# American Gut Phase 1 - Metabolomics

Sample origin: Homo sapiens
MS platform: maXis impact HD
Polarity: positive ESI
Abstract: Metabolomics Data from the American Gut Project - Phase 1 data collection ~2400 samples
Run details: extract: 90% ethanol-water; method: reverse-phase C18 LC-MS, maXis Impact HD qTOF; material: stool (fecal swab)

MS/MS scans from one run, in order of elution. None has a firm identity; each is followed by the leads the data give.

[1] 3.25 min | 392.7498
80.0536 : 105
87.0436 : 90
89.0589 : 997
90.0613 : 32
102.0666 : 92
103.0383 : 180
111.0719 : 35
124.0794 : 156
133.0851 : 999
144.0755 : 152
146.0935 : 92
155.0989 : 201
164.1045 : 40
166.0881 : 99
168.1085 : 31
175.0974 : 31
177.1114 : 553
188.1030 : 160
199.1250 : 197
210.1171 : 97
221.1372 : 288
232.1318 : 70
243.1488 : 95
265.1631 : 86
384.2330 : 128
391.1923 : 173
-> Low-mass fragments fit 144.0755 C5H10N3O2+, 133.0851 C6H13O3+, 103.0383 C4H7O3+, 89.0589 C4H9O2+, 87.0436 C4H7O2+. Commonly read as 133.0851 (polyethylene glycol unit), 89.0589 (polyethylene glycol unit), though other structures fit.

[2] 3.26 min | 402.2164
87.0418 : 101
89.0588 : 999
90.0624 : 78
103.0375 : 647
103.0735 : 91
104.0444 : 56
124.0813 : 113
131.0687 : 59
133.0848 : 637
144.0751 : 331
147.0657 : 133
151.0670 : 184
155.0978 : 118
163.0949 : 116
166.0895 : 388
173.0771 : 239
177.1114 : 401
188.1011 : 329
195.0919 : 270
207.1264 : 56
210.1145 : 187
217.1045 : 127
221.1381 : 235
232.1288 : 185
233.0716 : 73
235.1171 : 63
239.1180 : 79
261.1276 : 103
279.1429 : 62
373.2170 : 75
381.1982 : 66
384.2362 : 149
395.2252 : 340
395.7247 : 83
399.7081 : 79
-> Probably not a sample metabolite as such: magnesium adduct ion, MgC12H34N4O9+. Estimated probability 0.68.

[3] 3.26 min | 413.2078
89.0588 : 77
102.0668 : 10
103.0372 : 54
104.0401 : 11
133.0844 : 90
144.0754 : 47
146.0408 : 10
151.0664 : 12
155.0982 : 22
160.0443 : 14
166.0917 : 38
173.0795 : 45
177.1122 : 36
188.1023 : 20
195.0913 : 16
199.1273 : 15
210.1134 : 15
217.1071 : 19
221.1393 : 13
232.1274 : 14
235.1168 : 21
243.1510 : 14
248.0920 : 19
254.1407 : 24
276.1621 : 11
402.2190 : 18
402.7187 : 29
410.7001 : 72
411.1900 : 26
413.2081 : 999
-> Low-mass fragments fit 144.0754 C5H10N3O2+, 89.0588 C4H9O2+. Commonly read as 89.0588 (polyethylene glycol unit), though other structures fit.

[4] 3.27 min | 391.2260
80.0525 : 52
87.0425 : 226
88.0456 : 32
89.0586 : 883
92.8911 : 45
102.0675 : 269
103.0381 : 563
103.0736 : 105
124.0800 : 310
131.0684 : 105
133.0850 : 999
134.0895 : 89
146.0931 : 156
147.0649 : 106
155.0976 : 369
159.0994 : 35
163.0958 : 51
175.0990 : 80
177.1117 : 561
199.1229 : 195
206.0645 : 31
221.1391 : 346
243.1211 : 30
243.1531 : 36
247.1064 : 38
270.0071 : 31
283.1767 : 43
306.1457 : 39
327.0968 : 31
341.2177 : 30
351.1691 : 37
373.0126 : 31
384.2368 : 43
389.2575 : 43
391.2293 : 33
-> Probably not a sample metabolite as such: magnesium adduct ion, MgC14H36N2O7Na+. Estimated probability 0.58.

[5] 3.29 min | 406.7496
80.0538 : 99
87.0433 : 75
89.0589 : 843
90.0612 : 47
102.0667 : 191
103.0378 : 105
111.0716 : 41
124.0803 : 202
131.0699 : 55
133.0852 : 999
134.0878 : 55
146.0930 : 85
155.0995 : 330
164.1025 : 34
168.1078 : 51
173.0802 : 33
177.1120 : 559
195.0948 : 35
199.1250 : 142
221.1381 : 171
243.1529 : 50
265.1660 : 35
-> Low-mass fragments fit 133.0852 C6H13O3+, 131.0699 C6H11O3+, 103.0378 C4H7O3+, 89.0589 C4H9O2+, 87.0433 C4H7O2+. Commonly read as 133.0852 (polyethylene glycol unit), 89.0589 (polyethylene glycol unit), though other structures fit.

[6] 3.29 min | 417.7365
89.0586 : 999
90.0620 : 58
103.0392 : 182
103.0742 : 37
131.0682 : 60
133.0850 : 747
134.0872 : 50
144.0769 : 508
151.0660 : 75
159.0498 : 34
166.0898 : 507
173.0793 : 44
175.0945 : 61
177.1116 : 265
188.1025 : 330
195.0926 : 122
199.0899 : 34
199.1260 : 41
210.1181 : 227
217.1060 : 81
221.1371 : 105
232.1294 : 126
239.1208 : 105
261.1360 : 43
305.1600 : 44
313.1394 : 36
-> Low-mass fragments fit 133.0850 C6H13O3+, 89.0586 C4H9O2+. Commonly read as 133.0850 (polyethylene glycol unit), 89.0586 (polyethylene glycol unit), though other structures fit.

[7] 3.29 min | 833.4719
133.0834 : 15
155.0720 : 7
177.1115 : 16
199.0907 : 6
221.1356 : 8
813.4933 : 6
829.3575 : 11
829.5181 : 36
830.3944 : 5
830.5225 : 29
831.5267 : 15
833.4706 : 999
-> Best ion formula, uncertain: C36H74NaO19+. Another ion of the same compound would help confirm this.

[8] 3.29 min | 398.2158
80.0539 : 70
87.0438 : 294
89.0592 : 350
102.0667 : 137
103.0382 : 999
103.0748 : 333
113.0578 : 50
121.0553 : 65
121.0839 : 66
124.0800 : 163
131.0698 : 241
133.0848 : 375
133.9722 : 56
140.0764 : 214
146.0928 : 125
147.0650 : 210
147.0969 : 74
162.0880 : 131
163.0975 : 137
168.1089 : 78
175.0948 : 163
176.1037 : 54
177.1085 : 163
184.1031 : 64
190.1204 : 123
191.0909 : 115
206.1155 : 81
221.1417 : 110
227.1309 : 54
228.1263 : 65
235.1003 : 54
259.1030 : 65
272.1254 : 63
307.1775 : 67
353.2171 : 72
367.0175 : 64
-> Probably not a sample metabolite as such: magnesium adduct ion, MgC16H37NO6Cl+. Estimated probability 0.57.

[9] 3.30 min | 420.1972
87.0425 : 45
89.0586 : 200 C4H9O2+
90.0634 : 28
102.0682 : 30
103.0383 : 187 C4H7O3+
131.0717 : 32 C9H9N+•
133.0855 : 207 C6H13O3+
144.0772 : 61 C8H11NNa+
146.0964 : 18 C10H12N+
147.0630 : 27
151.0653 : 41
155.0983 : 27
166.0898 : 69
173.0760 : 34
177.1120 : 89 C8H17O4+
188.0999 : 24
195.0949 : 34
199.1268 : 26
207.1206 : 23 C9H19O5+
210.1156 : 17
217.1077 : 28 C13H15NO2+•
221.1387 : 60 C13H19NO2+•
239.1187 : 59
265.1668 : 18
309.1848 : 26
391.1929 : 17
393.2068 : 27
406.2505 : 39
418.2193 : 30
420.1975 : 999 C20H31NNaO7+ precursor
-> Best ion formula, uncertain: C20H31NNaO7+. Another ion of the same compound would help confirm this. Estimated probability 0.56.

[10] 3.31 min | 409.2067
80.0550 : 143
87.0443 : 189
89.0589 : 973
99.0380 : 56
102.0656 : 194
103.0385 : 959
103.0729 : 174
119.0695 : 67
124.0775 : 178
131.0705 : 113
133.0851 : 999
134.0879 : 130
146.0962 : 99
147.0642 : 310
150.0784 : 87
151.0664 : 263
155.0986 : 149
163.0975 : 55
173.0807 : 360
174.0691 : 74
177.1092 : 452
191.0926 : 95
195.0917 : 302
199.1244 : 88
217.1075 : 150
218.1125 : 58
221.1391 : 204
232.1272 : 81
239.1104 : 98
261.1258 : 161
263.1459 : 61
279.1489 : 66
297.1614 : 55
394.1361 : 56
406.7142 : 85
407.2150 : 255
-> Low-mass fragments fit 146.0962 C10H12N+, 133.0851 C6H13O3+, 119.0695 C5H11O3+, 103.0385 C4H7O3+, 102.0656 C3H8N3O+, 89.0589 C4H9O2+, 87.0443 C4H7O2+. Commonly read as 133.0851 (polyethylene glycol unit), 89.0589 (polyethylene glycol unit), though other structures fit.

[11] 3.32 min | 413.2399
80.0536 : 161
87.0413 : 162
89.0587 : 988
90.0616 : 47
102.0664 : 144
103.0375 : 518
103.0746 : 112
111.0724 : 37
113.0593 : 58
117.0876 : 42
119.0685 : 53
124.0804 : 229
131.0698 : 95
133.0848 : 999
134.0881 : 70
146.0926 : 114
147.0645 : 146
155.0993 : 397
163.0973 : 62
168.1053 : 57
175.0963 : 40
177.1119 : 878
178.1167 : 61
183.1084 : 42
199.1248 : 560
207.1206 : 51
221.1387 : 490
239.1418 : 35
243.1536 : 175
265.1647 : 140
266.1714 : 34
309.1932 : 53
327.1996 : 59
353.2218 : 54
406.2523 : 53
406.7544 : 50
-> Probably not a sample metabolite as such: magnesium adduct ion, MgC15H39N3O6S+. Estimated probability 0.61.

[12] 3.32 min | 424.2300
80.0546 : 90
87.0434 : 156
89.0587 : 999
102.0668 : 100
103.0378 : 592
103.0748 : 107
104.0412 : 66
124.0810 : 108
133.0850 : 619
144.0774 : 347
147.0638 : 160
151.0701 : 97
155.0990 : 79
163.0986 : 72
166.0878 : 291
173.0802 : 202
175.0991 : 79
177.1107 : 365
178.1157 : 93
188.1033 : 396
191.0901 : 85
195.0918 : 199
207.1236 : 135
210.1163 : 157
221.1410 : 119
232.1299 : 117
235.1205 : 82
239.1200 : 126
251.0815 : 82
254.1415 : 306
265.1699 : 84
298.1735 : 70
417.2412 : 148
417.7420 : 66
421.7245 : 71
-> Probably not a sample metabolite as such: magnesium adduct ion, MgC16H37N4O5Cl+. Estimated probability 0.66.

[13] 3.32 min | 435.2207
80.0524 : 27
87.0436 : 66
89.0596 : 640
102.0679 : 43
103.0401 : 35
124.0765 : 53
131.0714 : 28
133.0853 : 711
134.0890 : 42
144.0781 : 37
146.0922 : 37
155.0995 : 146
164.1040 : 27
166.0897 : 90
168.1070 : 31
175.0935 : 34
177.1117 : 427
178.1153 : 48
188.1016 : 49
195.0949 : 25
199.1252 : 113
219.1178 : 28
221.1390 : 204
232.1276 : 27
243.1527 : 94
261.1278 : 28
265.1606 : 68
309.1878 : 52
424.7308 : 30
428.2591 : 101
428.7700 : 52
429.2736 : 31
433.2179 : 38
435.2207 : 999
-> Low-mass fragments fit 133.0853 C6H13O3+, 89.0596 C4H9O2+, 87.0436 C4H7O2+. Commonly read as 133.0853 (polyethylene glycol unit), 89.0596 (polyethylene glycol unit), though other structures fit.

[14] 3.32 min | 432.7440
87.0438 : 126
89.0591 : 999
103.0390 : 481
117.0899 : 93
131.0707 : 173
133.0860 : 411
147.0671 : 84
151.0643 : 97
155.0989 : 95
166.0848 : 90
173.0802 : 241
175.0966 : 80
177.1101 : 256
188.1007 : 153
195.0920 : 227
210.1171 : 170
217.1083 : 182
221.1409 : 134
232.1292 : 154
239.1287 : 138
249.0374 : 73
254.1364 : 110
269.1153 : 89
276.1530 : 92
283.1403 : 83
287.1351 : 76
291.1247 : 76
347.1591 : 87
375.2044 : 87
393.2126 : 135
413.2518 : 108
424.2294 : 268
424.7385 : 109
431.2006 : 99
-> Low-mass fragments fit 103.0390 C4H7O3+, 89.0591 C4H9O2+, 87.0438 C4H7O2+. Commonly read as 89.0591 (polyethylene glycol unit), though other structures fit.

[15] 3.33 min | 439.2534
80.0535 : 62
87.0431 : 50 C4H7O2+
89.0588 : 999 C4H9O2+
102.0671 : 46
103.0382 : 111 C4H7O3+
124.0804 : 37
131.0695 : 57 C6H11O3+
133.0853 : 934 C6H13O3+
134.0882 : 62
144.0764 : 338
155.0990 : 105
166.0897 : 558
175.0972 : 47
177.1120 : 404 C8H17O4+
178.1144 : 45
188.1029 : 467
195.0951 : 50
199.1245 : 131
210.1165 : 239
217.1051 : 72 C10H17O5+
221.1377 : 211 C10H21O5+
232.1302 : 212
239.1177 : 48
243.1494 : 57
254.1431 : 97
261.1333 : 54
265.1635 : 59 C12H25O6+
309.1920 : 35
428.2621 : 86
437.2305 : 52
439.2524 : 131 C20H39O10+ precursor
-> Best ion formula, uncertain: C20H39O10+. Another ion of the same compound would help confirm this. Estimated probability 0.77.
